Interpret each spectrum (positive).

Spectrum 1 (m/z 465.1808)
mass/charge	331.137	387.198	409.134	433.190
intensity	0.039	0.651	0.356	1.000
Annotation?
Ranked ion formulas (unconfirmed): C29H25N2O4+ 0.53. The first would be C29H24N2O4 as [M+H]+. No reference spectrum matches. Elutes at 207 s.

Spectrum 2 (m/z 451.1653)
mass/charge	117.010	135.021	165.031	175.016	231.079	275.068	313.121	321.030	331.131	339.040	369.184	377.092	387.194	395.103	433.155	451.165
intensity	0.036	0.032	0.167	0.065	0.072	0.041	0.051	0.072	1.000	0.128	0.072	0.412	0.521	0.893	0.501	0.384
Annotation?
Losses from the precursor: H2O to 433.155, C4H8 to 395.103. Ranked ion formulas (unconfirmed): C19H33O8P2+ 0.61; C24H29NaO5P+ 0.08. The first would be C19H32O8P2 as [M+H]+. If C19H33O8P2+: fragments: 433.155 C19H31O7P2+, 395.103 C15H25O8P2+, 377.092 C15H23O7P2+, 369.184 C19H30O5P+, 339.040 C11H17O8P2+, 321.030 C11H15O7P2+, 313.121 C15H22O5P+, 231.079 C10H16O4P+, 175.016 C6H8O4P+, 165.031 C5H10O4P+. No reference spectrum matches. Elutes at 210 s.

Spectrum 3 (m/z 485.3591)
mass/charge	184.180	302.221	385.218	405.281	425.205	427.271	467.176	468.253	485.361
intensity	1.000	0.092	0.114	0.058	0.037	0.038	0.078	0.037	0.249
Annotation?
Ion formula C26H49N2O6+; adduct and structure open. This scan alone may not settle the call. Some main peaks are unassigned, so the spectrum may be mixed. Elutes at 213 s.

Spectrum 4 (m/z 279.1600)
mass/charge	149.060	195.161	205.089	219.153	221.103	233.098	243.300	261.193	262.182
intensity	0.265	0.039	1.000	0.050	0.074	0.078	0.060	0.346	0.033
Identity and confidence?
Best ion formula, uncertain: C16H23O4+. Some main peaks are unassigned, so the spectrum may be mixed. Elutes at 214 s.

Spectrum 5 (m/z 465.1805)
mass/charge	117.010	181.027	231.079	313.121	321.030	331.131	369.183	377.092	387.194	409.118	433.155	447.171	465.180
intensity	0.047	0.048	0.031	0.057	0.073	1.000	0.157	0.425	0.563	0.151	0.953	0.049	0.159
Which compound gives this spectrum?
Losses from the precursor: CH4O to 433.155, C4H8 to 409.118. Ranked ion formulas (unconfirmed): C20H35O8P2+ 0.66. The first would be C20H34O8P2 as [M+H]+. If C20H35O8P2+: assigned ions: 447.171 C20H33O7P2+, 433.155 C19H31O7P2+, 409.118 C16H27O8P2+, 377.092 C15H23O7P2+, 369.183 C19H30O5P+, 321.030 C11H15O7P2+, 313.121 C15H22O5P+, 181.027 C5H10O5P+. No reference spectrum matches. Elutes at 214 s.

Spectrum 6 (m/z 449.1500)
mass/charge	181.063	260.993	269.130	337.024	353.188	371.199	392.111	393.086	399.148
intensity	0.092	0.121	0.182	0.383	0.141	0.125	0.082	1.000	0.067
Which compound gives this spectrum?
Ranked ion formulas (unconfirmed): C19H31O8P2+ 0.15. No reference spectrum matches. Elutes at 216 s.

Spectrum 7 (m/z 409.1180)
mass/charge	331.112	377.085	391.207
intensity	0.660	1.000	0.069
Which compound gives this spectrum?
Reads as metal adduct ion. This scan alone may not settle the call. Elutes at 223 s.

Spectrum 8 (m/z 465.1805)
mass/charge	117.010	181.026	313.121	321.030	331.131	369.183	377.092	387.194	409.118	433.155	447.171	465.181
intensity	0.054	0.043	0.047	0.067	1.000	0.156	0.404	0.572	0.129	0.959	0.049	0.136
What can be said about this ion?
Losses from the precursor: CH4O to 433.155, C4H8 to 409.118. Ranked ion formulas (unconfirmed): C20H35O8P2+ 0.68. The first would be C20H34O8P2 as [M+H]+. If C20H35O8P2+: fragment formulas: 447.171 C20H33O7P2+, 433.155 C19H31O7P2+, 409.118 C16H27O8P2+, 377.092 C15H23O7P2+, 369.183 C19H30O5P+, 321.030 C11H15O7P2+, 313.121 C15H22O5P+, 181.026 C5H10O5P+. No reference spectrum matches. Elutes at 224 s.

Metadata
Mass spectrometer: LTQ Velos ETD
Study design: Cerebrospinal fluid from patients with undiagnosed diseases, their relatives and a reference population of people with no known metabolic disease was analysed by lipidomics and metabolomics. Each patient is compared against the reference population to find outlying metabolites and lipids.
Run type: pooled QC
Method: LC-MS/MS lipidomics, positive mode
Project: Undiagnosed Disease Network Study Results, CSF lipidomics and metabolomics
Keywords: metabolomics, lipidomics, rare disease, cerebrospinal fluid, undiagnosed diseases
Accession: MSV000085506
